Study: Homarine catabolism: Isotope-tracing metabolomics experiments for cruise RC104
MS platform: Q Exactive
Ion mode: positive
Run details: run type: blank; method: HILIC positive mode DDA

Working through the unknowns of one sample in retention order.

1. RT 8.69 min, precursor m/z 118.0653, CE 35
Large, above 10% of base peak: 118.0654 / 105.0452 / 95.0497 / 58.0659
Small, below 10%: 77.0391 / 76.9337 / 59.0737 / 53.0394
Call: Best ion formula, uncertain: C8H8N+.

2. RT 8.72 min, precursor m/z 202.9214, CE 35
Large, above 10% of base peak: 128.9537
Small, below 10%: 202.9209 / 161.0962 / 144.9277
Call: Reads as inorganic or metal-containing ion.

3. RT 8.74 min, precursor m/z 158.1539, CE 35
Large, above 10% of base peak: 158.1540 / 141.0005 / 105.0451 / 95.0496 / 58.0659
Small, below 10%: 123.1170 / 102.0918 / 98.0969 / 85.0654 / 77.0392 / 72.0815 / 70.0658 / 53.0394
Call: Best ion formula, uncertain: C9H20NO+. This spectrum alone may not be enough to confirm it. Much of the strong signal is not assigned to this ion.

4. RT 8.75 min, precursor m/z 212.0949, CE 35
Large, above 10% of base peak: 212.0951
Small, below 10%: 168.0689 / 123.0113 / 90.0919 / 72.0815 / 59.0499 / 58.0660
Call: Ion formula C7H18NO4S+; adduct and structure open. Likely class: Organic sulfonic acids and derivatives.
Possible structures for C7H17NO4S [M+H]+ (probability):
- C[N+](C)(CCO)CCCS(=O)(=O)[O-] (0.30)
- something else (0.70)
Peak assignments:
- 58.0660: C3H8N+
- 59.0499: C3H7O+
- 72.0815: C4H10N+
- 90.0919: C4H12NO+
- 123.0113: C3H7O3S+
- 168.0689: C5H14NO3S+
- 212.0951: C7H18NO4S+ (precursor)

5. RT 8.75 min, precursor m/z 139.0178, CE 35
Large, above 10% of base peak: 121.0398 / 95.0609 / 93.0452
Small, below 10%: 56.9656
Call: Probably not a sample metabolite as such: calcium adduct ion, CaC4H7N2O+. A better scan would help confirm this. The spectrum may be mixed.

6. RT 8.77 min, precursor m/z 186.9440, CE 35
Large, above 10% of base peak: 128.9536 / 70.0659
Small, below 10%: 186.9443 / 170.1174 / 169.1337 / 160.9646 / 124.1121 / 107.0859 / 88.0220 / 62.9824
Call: Reads as inorganic or metal-containing ion.

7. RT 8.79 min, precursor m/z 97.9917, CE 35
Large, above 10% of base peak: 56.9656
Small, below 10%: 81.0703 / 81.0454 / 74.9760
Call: Reads as inorganic or metal-containing ion.

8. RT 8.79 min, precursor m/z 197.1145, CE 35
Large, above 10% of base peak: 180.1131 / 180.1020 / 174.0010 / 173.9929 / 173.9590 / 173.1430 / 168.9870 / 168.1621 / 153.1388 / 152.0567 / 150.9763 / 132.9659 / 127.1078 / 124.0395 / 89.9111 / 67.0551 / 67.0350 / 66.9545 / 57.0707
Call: Precursor loses C2H7N to 152.0567. By mass alone: 124.0395 C6H6NO2+.

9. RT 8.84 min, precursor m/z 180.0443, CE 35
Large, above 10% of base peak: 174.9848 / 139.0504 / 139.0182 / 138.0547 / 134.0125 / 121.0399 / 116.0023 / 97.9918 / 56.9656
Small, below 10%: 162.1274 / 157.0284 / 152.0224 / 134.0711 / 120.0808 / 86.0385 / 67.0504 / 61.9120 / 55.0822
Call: Probably not a sample metabolite as such: calcium adduct ion, CaC6H10N3O+.

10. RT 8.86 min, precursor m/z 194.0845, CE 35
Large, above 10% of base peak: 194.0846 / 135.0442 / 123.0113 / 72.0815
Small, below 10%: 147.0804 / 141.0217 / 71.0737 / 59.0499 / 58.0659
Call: Best ion formula, uncertain: C7H16NO3S+.
Peak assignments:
- 58.0659: C3H8N+
- 72.0815: C4H10N+
- 123.0113: C3H7O3S+
- 194.0846: C7H16NO3S+ (precursor)

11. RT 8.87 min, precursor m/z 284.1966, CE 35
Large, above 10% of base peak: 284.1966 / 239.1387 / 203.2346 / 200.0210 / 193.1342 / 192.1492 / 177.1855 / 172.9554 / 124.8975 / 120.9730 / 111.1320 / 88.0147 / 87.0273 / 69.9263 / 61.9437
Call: Precursor loses C2H7N to 239.1387, C3H9NO2 to 193.1342.

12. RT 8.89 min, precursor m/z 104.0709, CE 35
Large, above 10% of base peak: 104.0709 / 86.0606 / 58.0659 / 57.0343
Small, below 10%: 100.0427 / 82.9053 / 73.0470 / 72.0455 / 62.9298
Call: [M+H]+ of C4H9NO2, probably 3-aminoisobutanoic acid, CC(CN)C(=O)O.
Possible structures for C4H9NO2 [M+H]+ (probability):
- 3-aminoisobutanoic acid, CC(CN)C(=O)O (0.79)
- something else (0.21)
Peak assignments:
- 57.0343: C3H5O+
- 58.0659: C3H8N+
- 72.0455: C3H6NO+
- 86.0606: C4H8NO+
- 104.0709: C4H10NO2+ (precursor)

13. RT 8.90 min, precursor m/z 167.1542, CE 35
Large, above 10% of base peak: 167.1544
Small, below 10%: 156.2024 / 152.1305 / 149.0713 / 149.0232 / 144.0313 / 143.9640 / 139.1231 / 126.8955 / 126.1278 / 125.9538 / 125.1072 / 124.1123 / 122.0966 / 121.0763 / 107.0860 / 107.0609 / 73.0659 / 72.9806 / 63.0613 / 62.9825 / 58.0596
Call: Best ion formula, uncertain: C10H19N2+. A better scan would help confirm this.

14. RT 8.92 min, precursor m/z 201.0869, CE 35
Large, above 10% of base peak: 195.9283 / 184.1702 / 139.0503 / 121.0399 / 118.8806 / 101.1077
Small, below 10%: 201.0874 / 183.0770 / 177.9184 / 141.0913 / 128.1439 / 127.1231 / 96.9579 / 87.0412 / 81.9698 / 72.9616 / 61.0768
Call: Ion C8H13N2O4+, likely [M+H]+ of C8H12N2O4; structure open. A better scan would help confirm this.
Peak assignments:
- 61.0768: C2H9N2+
- 101.1077: C5H13N2+
- 121.0399: C6H5N2O+
- 139.0503: C6H7N2O2+
- 183.0770: C8H11N2O3+
- 201.0874: C8H13N2O4+ (precursor)

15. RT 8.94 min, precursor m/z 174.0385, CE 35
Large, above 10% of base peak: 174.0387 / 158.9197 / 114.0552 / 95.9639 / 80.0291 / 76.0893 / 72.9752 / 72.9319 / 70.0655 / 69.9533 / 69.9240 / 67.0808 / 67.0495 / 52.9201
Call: Ion formula C5H5N5NaO+; adduct and structure open. Another ion of the same compound would help confirm this.

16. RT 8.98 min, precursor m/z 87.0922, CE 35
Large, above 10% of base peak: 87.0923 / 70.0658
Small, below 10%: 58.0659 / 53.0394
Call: Ion C4H11N2+, likely [M+H]+ of C4H10N2; structure open.
Peak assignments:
- 70.0658: C4H8N+
- 87.0923: C4H11N2+ (precursor)

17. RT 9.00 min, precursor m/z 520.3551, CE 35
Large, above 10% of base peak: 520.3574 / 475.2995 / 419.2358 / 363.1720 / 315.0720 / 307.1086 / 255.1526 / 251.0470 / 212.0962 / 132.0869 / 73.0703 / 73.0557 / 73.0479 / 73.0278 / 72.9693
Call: Tentatively bis(2,4-ditert-butylphenyl) ethyl phosphate, CCOP(=O)(Oc1ccc(C(C)(C)C)cc1C(C)(C)C)Oc1ccc(C(C)(C)C)cc1C(C)(C)C (C30H47O4P, [M+NH4]+). A better scan would help confirm this.
Possible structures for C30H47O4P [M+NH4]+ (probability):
- bis(2,4-ditert-butylphenyl) ethyl phosphate, CCOP(=O)(Oc1ccc(C(C)(C)C)cc1C(C)(C)C)Oc1ccc(C(C)(C)C)cc1C(C)(C)C (0.70)
- something else (0.30)
Peak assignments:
- 251.0470: C12H12O4P+
- 363.1720: C20H28O4P+
- 419.2358: C24H36O4P+
- 475.2995: C28H44O4P+
- 520.3574: C30H51NO4P+ (precursor)

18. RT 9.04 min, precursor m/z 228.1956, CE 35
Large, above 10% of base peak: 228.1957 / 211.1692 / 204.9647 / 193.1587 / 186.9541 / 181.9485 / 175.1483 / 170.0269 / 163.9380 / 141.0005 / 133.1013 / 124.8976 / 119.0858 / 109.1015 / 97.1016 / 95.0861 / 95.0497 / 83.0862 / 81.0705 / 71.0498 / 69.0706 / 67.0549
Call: Best ion formula, uncertain: C13H26NO2+.
Peak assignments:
- 67.0549: C5H7+
- 69.0706: C5H9+
- 71.0498: C4H7O+
- 81.0705: C6H9+
- 83.0862: C6H11+
- 95.0497: C6H7O+
- 95.0861: C7H11+
- 97.1016: C7H13+
- 109.1015: C8H13+
- 119.0858: C9H11+
- 133.1013: C10H13+
- 175.1483: C13H19+
- 193.1587: C13H21O+
- 211.1692: C13H23O2+
- 228.1957: C13H26NO2+ (precursor)

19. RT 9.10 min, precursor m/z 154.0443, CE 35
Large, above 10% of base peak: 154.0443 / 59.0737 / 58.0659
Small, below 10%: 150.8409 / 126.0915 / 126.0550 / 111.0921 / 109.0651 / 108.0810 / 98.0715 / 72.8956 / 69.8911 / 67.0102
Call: By mass alone: 109.0651 C7H9O+.

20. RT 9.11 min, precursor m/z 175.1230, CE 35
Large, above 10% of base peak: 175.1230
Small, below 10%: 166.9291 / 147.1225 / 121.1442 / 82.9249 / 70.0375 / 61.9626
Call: Ion formula C11H15N2+; adduct and structure open. A better scan would help confirm this.

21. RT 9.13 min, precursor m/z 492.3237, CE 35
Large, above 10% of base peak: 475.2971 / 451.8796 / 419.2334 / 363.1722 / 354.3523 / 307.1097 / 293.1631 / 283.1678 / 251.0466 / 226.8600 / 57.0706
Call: Ion C28H47NO4P+, likely [M+NH4]+ of C28H43O4P; structure open.

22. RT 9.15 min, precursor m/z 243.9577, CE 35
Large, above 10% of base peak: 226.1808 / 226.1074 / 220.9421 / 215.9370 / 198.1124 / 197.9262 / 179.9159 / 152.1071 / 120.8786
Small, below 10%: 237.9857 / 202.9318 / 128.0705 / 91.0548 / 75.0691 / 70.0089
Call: Reads as inorganic or metal-containing ion.
